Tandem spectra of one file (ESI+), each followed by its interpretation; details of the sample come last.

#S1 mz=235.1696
57.0705 170 C4H9+ (*C(C)(C)C)
81.0701 28 C6H9+
93.0699 25 C7H9+
95.0857 54 C7H11+
109.1011 20 C8H13+
135.1169 20 C10H15+
161.1328 28 C12H17+ (loss of C3H6O2)
179.1068 229 C11H15O2+ (*c1cc(C=O)cc(C(C)(C)C)c1O)
217.1955 43
235.1695 999 C15H23O2+ precursor
Annotation?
Likely 3,5-Ditert-butyl-4-hydroxybenzaldehyde, CC(C)(C)c1cc(C=O)cc(C(C)(C)C)c1O (C15H22O2, [M+H]+). Confidence 0.80. Retention time: 6.3 min.
Possible structures for C15H22O2 [M+H]+ (probability): 3,5-Ditert-butyl-4-hydroxybenzaldehyde, CC(C)(C)c1cc(C=O)cc(C(C)(C)C)c1O 0.80 | 3,5-Di-tert-butylsalicylaldehyde, CC(C)(C)c1cc(C=O)c(O)c(C(C)(C)C)c1 0.06 | other 0.14

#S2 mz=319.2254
81.0699 66 C6H9+
89.0597 125
95.0855 66 C7H11+
107.0855 65 C8H11+
119.0856 79 C9H11+
133.1011 90 C10H13+
149.0961 72 C10H13O+
175.1483 289 C13H19+
301.2148 439 C18H30NaO2+ (loss of H2O)
319.2252 999 C18H32NaO3+ precursor
Identity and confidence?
Ion C18H32NaO3+, likely [M+Na]+ of C18H32O3; structure open. A better scan would help confirm this. Confidence 0.77. Retention time: 6.4 min.

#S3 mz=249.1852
57.0705 144 C4H9+ (*C(C)(C)C)
91.0543 27 C7H7+
95.0857 27 C7H11+
105.0701 28 C8H9+
119.0858 57 C9H11+
133.1014 36 C10H13+
137.0599 97 C8H9O2+
193.1226 594 C12H17O2+ (*c1cc(C(C)=O)cc(C(C)(C)C)c1O)
203.0590 32
249.1853 999 C16H25O2+ precursor
Annotation?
Likely 3',5'-Bis(tert-butyl)-4'-hydroxyacetophenone, CC(=O)c1cc(C(C)(C)C)c(O)c(C(C)(C)C)c1 (C16H24O2, [M+H]+). Confidence 0.73. Retention time: 6.4 min.
Possible structures for C16H24O2 [M+H]+ (probability): 3',5'-Bis(tert-butyl)-4'-hydroxyacetophenone, CC(=O)c1cc(C(C)(C)C)c(O)c(C(C)(C)C)c1 0.73 | 1-(3,5-ditert-butyl-2-hydroxyphenyl)ethanone, CC(=O)c1cc(C(C)(C)C)cc(C(C)(C)C)c1O 0.03 | 7-tert-butyl-2,2,8-trimethyl-3,4-dihydrochromen-6-ol, Cc1c2c(cc(O)c1C(C)(C)C)CCC(C)(C)O2 0.03 | other 0.21

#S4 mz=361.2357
55.0549 45 C4H7+
85.8970 50
110.9124 54
198.0648 54
343.2242 999 C20H32NaO3+ (loss of H2O)
352.2093 60
361.2357 551 C20H34NaO4+ precursor
Which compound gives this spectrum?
Best ion formula, uncertain: C20H34NaO4+. Confidence 0.89. Retention time: 6.4 min.

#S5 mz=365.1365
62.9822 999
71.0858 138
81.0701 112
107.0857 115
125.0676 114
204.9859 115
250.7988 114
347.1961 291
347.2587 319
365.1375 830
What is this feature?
Best ion formula, uncertain: C20H22NaO5+. A better scan would help confirm this. Retention time: 6.4 min.

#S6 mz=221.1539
57.0704 186 C4H9+
90.9767 114
105.0700 110 C8H9+
119.0857 135 C9H11+
137.0598 209 C8H9O2+ (loss of C6H12)
161.0962 234 C11H13O+ (loss of C3H8O)
161.1327 139 C12H17+ (loss of C2H4O2)
165.0550 597
179.1068 557 C11H15O2+ (loss of C3H6)
221.1537 999 C14H21O2+ precursor
What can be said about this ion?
Ion C14H21O2+, likely [M+H]+ of C14H20O2; structure open. Confidence 0.70. Retention time: 6.4 min.

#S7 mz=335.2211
57.0705 156 C4H9+
81.0704 166 C6H9+
85.0652 150 C5H9O+
97.0653 112 C6H9O+
107.0857 123 C8H11+
119.0857 112 C9H11+
125.0596 128 C7H9O2+
147.1169 122 C11H15+
303.2314 494
335.2208 999 C20H31O4+ precursor
What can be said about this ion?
Best ion formula, uncertain: C20H31O4+. Confidence 0.77. Retention time: 6.4 min.

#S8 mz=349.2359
57.0705 124 C4H9+
69.0703 62 C5H9+
71.0860 152 C5H11+
83.0859 62 C6H11+
85.1014 138 C6H13+
89.0600 91
101.0596 59 C5H9O2+
139.1114 55 C9H15O+
298.3306 56
349.2357 999 C19H34NaO4+ precursor
Identity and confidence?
Best ion formula, uncertain: C19H34NaO4+. A better scan would help confirm this. Confidence 0.69. Retention time: 6.5 min.

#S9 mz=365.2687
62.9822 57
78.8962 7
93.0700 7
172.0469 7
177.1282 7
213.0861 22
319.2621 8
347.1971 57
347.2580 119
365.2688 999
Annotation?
Ion formula C22H37O4+; adduct and structure open. Retention time: 6.5 min.

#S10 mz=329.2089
91.0542 219 C7H7+
93.0702 185 C7H9+
117.0701 341 C9H9+
121.1012 186 C9H13+
131.0858 513 C10H11+
133.1014 219 C10H13+
145.1013 261 C11H13+
159.1167 236 C12H15+
173.1326 194 C13H17+
329.2084 999 C19H30NaO3+ precursor
Which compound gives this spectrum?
Ion C19H30NaO3+, likely [M+Na]+ of C19H30O3; structure open. Confidence 0.71. Retention time: 6.7 min.
Possible structures for C19H30O3 [M+Na]+ (probability): CC12CC(O)C3C(CCC4CC(O)CCC43C)C1CCC2=O 0.11 | 3beta,7alpha-dihydroxy-5alpha-androstan-17-one, CC12CCC3C(C(O)CC4CC(O)CCC43C)C1CCC2=O 0.11 | other 0.78

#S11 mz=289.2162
90.9767 999
95.0855 182 C7H11+
105.0700 212 C8H9+
119.0854 215 C9H11+
133.1012 218 C10H13+
145.1013 189 C11H13+
147.1171 175 C11H15+
173.1324 245 C13H17+
220.9349 270
289.2166 683 C19H29O2+ precursor
What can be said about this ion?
Ion formula C19H29O2+; adduct and structure open. Confidence 1.00. Retention time: 6.7 min.

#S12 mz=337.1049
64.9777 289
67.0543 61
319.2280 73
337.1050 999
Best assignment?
Best ion formula, uncertain: C18H18NaO5+. A better scan would help confirm this. Retention time: 6.7 min.

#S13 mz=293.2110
67.0544 85 C5H7+
81.0701 180 C6H9+
95.0856 120 C7H11+
109.1013 49 C8H13+
123.1170 56 C9H15+
135.1167 51 C10H15+
137.0960 69 C9H13O+
139.1118 46 C9H15O+
151.1117 999 C10H15O+
293.2113 828 C18H29O3+ precursor
What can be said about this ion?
Best ion formula, uncertain: C18H29O3+. Confidence 0.75. Retention time: 6.7 min.

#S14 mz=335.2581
71.0859 86 C5H11+
81.0702 108 C6H9+
95.0857 101 C7H11+
109.0651 202 C7H9O+
119.0858 98 C9H11+
137.0965 131 C9H13O+
165.1277 999 C11H17O+
289.2533 100 C20H33O+ (loss of CH2O2)
317.2468 322
335.2581 914 C21H35O3+ precursor
Annotation?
Ion C21H35O3+, likely [M+H]+ of C21H34O3; structure open. Confidence 0.80. Retention time: 6.8 min.

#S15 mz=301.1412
71.0859 285 C5H11+
99.0806 240 C6H11O+
117.0706 127 C9H9+
131.0856 190 C10H11+
145.1012 136 C11H13+
169.1013 143 C13H13+
187.1117 147 C13H15O+
217.1585 171 C15H21O+ (loss of CHNaO3)
283.2061 160
301.1418 999 C16H22NaO4+ precursor
What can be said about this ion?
Best ion formula, uncertain: C16H22NaO4+. Confidence 0.56. Retention time: 6.8 min.

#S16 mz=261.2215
67.0546 180 C5H7+
81.0701 206 C6H9+
93.0701 233 C7H9+
95.0856 249 C7H11+
107.0856 213 C8H11+
121.1012 283 C9H13+
135.1166 170 C10H15+
145.1010 151 C11H13+
243.2107 458 C18H27+ (loss of H2O)
261.2214 999 C18H29O+ precursor
Annotation?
A weak lead: FA 18:3, C18H30O2, [M+H-H2O]+. Confidence 0.53. Retention time: 6.8 min.

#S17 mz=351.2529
73.0652 127 C4H9O+
81.0701 122 C6H9+
93.0701 121 C7H9+
107.0856 152 C8H11+
121.1015 199 C9H13+
149.0960 129 C10H13O+
177.1273 111 C12H17O+
181.1221 185 C11H17O2+
319.2271 999 C20H31O3+ (loss of CH4O)
351.2528 656 C21H35O4+ precursor
Which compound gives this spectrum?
Best ion formula, uncertain: C21H35O4+. A better scan would help confirm this. Confidence 0.87. Retention time: 6.9 min.

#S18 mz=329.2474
81.0702 130 C6H9+
93.0702 179 C7H9+
117.0698 294 C9H9+
131.0857 235 C10H11+
145.1017 118 C11H13+
183.1164 121 C14H15+
199.1116 148 C14H15O+
215.1792 125 C16H23+
269.2253 123
329.2474 999 C22H33O2+ precursor
What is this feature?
Probably FA 22:5;O, C22H34O3, as [M+H-H2O]+. Confidence 0.80. Retention time: 6.9 min.

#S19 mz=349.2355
71.0856 52 C5H11+
81.0701 58 C6H9+
109.0649 61 C7H9O+
123.0810 105 C8H11O+
162.1830 59
179.1430 999 C12H19O+
183.1495 68
293.2090 58 C16H30NaO3+ (loss of C3H4O)
310.1390 54
349.2345 808 C19H34NaO4+ precursor
What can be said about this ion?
Best ion formula, uncertain: C19H34NaO4+. Another ion of the same compound would help confirm this. Confidence 0.62. Retention time: 7.0 min.

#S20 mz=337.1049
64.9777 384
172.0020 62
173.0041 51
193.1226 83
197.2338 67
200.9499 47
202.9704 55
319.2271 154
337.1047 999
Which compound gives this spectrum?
Best ion formula, uncertain: C18H18NaO5+. A better scan would help confirm this. Retention time: 7.1 min.

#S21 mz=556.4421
57.0704 213 C4H9+
71.0860 273 C5H11+
85.1014 290 C6H13+
89.0598 999 C4H9O2+
133.0858 390 C6H13O3+
177.1119 139 C8H17O4+
257.2480 76 C16H33O2+
301.2728 78
510.5598 71
543.5646 71
What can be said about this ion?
[M+NH4]+ of C28H58O9; probably Octaethylene glycol monododecyl ether, CCCCCCCCCCCCOCCOCCOCCOCCOCCOCCOCCOCCO or a near isomer. Class: Organooxygen compounds. Confidence 0.72. Retention time: 7.1 min.
Possible structures for C28H58O9 [M+NH4]+ (probability): Octaethylene glycol monododecyl ether, CCCCCCCCCCCCOCCOCCOCCOCCOCCOCCOCCOCCO 0.72 | other 0.28

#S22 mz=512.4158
57.0704 172 C4H9+
71.0858 173 C5H11+
85.1013 220 C6H13+
89.0598 999 C4H9O2+
132.0817 51
133.0860 589 C6H13O3+
177.1122 148 C8H17O4+
209.1440 49
239.1477 73
Identity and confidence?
Tentatively Dodecylheptaglycol, CCCCCCCCCCCCOCCOCCOCCOCCOCCOCCOCCO or a related isomer (C26H54O8, [M+NH4]+). Class: Organooxygen compounds. Confidence 0.52. Retention time: 7.1 min.
Possible structures for C26H54O8 [M+NH4]+ (probability): Dodecylheptaglycol, CCCCCCCCCCCCOCCOCCOCCOCCOCCOCCOCCO 0.52 | other 0.48

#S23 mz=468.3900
57.0703 211 C4H9+
71.0859 220 C5H11+
85.1013 229 C6H13+
89.0598 999
133.0859 521
177.1131 96
178.7875 57
283.1754 106 C12H27O7+
387.1578 55
451.3618 83
What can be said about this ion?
Tentatively Hexaethylene glycol monododecyl ether, CCCCCCCCCCCCOCCOCCOCCOCCOCCOCCO or a related isomer (C24H50O7, [M+NH4]+). Confidence 0.56. Retention time: 7.1 min.
Possible structures for C24H50O7 [M+NH4]+ (probability): Hexaethylene glycol monododecyl ether, CCCCCCCCCCCCOCCOCCOCCOCCOCCOCCO 0.56 | other 0.44

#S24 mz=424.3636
57.0704 393 C4H9+
71.0858 255 C5H11+
85.1015 200 C6H13+
89.0598 999
99.1165 62 C7H15+
107.0706 48 C4H11O3+
133.0859 503
239.1497 96 C10H23O6+
398.8199 51
407.3354 105
Which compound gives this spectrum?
Tentatively Laureth-5, CCCCCCCCCCCCOCCOCCOCCOCCOCCO or a related isomer (C22H46O6, [M+NH4]+). Confidence 0.69. Retention time: 7.1 min.
Possible structures for C22H46O6 [M+NH4]+ (probability): Laureth-5, CCCCCCCCCCCCOCCOCCOCCOCCOCCO 0.69 | CCCCCC(C)CCCCCOCCOCCOCCOCCOCCO 0.07 | CCCCCCCCC(C)CCOCCOCCOCCOCCOCCO 0.06 | CCCCCCC(C)CCCCOCCOCCOCCOCCOCCO 0.03 | other 0.15

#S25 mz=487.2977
57.0705 367 C4H9+
137.9511 29
225.0394 27
263.0471 400 C13H12O4P+
290.3604 33
319.1096 553 C17H20O4P+
375.1723 999 C21H28O4P+
395.8489 28
413.4064 31
431.2342 166 C25H36O4P+ (loss of C4H8)
Which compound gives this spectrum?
[M+H]+ of C29H43O4P; best candidate, uncertain: CC(C)(C)c1cc2c(c(C(C)(C)C)c1)OP(=O)(O)Oc1c(cc(C(C)(C)C)cc1C(C)(C)C)C2. Confidence 0.53. Retention time: 7.3 min.
Possible structures for C29H43O4P [M+H]+ (probability): CC(C)(C)c1cc2c(c(C(C)(C)C)c1)OP(=O)(O)Oc1c(cc(C(C)(C)C)cc1C(C)(C)C)C2 0.53 | CC(C)(C)c1ccc2c(C(C)(C)C)c1Cc1c(C(C)(C)C)ccc(c1C(C)(C)C)OP(=O)(O)O2 0.04 | COP1(=O)Oc2c(cc(C(C)(C)C)cc2C(C)(C)C)-c2cc(C(C)(C)C)cc(C(C)(C)C)c2O1 0.04 | CC(C)(C)c1cc2c(c(C(C)(C)C)c1)Cc1c(cc(C(C)(C)C)cc1C(C)(C)C)OP(=O)(O)O2 0.04 | other 0.35

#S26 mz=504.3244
57.0704 289 C4H9+
59.0497 66 C3H7O+
72.0750 52
112.9517 55
117.0904 63
263.0460 133
319.1107 329 C17H20O4P+
375.1725 999 C21H28O4P+
431.2348 499 C25H36O4P+ (loss of C4H11N)
487.2990 270 C29H44O4P+ (loss of NH3)
Which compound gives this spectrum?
[M+NH4]+ of C29H43O4P; best candidate, uncertain: CC(C)(C)c1cc2c(c(C(C)(C)C)c1)OP(=O)(O)Oc1c(cc(C(C)(C)C)cc1C(C)(C)C)C2. Confidence 0.61. Retention time: 7.3 min.
Possible structures for C29H43O4P [M+NH4]+ (probability): CC(C)(C)c1cc2c(c(C(C)(C)C)c1)OP(=O)(O)Oc1c(cc(C(C)(C)C)cc1C(C)(C)C)C2 0.61 | other 0.39

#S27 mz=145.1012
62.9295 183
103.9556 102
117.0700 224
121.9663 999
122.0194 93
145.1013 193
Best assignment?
Ion formula C11H13+; adduct and structure open. A better scan would help confirm this. Some main peaks are unassigned, so the spectrum may be mixed. Retention time: 7.4 min.

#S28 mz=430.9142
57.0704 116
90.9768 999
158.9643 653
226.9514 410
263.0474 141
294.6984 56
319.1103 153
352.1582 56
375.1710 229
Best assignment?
Likely salt cluster ion: C6H6O12Na7+. Confidence 0.84. Retention time: 7.4 min.

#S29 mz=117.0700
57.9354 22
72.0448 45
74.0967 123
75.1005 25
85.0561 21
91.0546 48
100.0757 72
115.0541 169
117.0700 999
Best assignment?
Ion formula C9H9+; adduct and structure open. Retention time: 7.4 min.

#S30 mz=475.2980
57.0705 260 C4H9+
169.0831 36
220.8757 34
251.0472 975 C12H12O4P+
280.9513 45
307.1099 860 C16H20O4P+
318.0510 45
363.1721 999 C20H28O4P+
419.2350 168 C24H36O4P+ (loss of C4H8)
425.7816 44
Identity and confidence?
[M+H]+ of C28H43O4P; best candidate, uncertain: bis(2,4-ditert-butylphenyl) hydrogen phosphate, CC(C)(C)c1ccc(OP(=O)(O)Oc2ccc(C(C)(C)C)cc2C(C)(C)C)c(C(C)(C)C)c1. Class: Organic phosphoric acids and derivatives. Confidence 0.58. Retention time: 7.5 min.
Possible structures for C28H43O4P [M+H]+ (probability): bis(2,4-ditert-butylphenyl) hydrogen phosphate, CC(C)(C)c1ccc(OP(=O)(O)Oc2ccc(C(C)(C)C)cc2C(C)(C)C)c(C(C)(C)C)c1 0.58 | other 0.42

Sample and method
Source given for the study: environmental samples
Acquired on: Q Exactive
Method: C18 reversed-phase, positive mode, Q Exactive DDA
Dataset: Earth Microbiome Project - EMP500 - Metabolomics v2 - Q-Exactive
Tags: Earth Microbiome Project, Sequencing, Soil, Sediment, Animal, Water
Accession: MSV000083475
